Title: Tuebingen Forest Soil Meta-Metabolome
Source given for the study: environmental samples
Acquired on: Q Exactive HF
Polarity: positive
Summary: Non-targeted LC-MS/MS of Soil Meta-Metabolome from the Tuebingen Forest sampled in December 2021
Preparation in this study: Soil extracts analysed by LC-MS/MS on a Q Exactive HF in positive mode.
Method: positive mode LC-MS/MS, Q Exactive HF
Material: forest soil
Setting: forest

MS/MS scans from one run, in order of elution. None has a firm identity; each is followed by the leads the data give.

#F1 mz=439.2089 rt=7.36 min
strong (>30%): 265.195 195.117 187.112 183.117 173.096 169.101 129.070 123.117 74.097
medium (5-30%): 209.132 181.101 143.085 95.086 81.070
Ion formula probably C24H32NaO6+. This ion alone may not settle the call.
Peaks:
265.195 = C20H25+
209.132 = C16H17+
195.117 = C15H15+
187.112 = C13H15O+
183.117 = C14H15+
181.101 = C14H13+
173.096 = C12H13O+
169.101 = C13H13+
143.085 = C11H11+
129.070 = C10H9+
95.086 = C7H11+
81.070 = C6H9+

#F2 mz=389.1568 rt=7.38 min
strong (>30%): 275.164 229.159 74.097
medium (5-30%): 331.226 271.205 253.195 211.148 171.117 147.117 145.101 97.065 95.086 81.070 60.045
Ion formula probably C19H26NaO7+. This ion alone may not settle the call.
Peaks:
275.164 = C17H23O3+
229.159 = C16H21O+
211.148 = C16H19+
97.065 = C6H9O+
95.086 = C7H11+
81.070 = C6H9+

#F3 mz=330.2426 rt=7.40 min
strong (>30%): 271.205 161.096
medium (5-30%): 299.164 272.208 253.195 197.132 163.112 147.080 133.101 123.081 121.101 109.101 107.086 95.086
Ion formula probably C21H32NO2+.
Peaks:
271.205 = C19H27O+ (C2H5NO lost)
253.195 = C19H25+ (C2H7NO2 lost)
197.132 = C15H17+
163.112 = C11H15O+
161.096 = C11H13O+
147.080 = C10H11O+
123.081 = C8H11O+
109.101 = C8H13+
107.086 = C8H11+
95.086 = C7H11+

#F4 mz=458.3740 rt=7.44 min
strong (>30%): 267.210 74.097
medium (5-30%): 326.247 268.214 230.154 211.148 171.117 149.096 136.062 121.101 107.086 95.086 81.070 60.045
By mass alone: 149.096 C10H13O+, 107.086 C8H11+, 95.086 C7H11+, 81.070 C6H9+.

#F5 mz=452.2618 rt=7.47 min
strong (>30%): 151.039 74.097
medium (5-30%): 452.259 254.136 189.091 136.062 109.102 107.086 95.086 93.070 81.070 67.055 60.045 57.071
Ion formula probably C22H39NNaO7+. This ion alone may not settle the call.
Peaks:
452.259 = precursor
254.136 = C11H21NNaO4+
189.091 = C12H13O2+
151.039 = C8H7O3+
109.102 = C8H13+
107.086 = C8H11+
95.086 = C7H11+
93.070 = C7H9+
81.070 = C6H9+
74.097 = C4H12N+
67.055 = C5H7+
60.045 = C2H6NO+
57.071 = C4H9+

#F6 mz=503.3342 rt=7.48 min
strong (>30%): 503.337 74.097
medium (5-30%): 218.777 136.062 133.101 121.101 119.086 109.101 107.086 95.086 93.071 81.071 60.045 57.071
Ion formula C30H47O6+; adduct and structure open.

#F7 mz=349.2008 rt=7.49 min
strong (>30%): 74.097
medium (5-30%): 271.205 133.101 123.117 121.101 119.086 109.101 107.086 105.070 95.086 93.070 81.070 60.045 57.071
Ion C20H29O5+, likely [M+H]+ of C20H28O5; structure open.
Peaks:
119.086 = C9H11+
109.101 = C8H13+
107.086 = C8H11+
105.070 = C8H9+
95.086 = C7H11+
93.070 = C7H9+
81.070 = C6H9+
57.071 = C4H9+

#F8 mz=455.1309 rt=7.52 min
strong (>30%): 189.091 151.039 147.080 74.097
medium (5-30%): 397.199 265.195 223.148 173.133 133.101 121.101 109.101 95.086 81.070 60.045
Ion C22H24NaO9+, likely [M+Na]+ of C22H24O9; structure open. This scan alone may not settle the call.
Peaks:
223.148 = C17H19+
189.091 = C12H13O2+
151.039 = C8H7O3+
147.080 = C10H11O+
109.101 = C8H13+
95.086 = C7H11+
81.070 = C6H9+
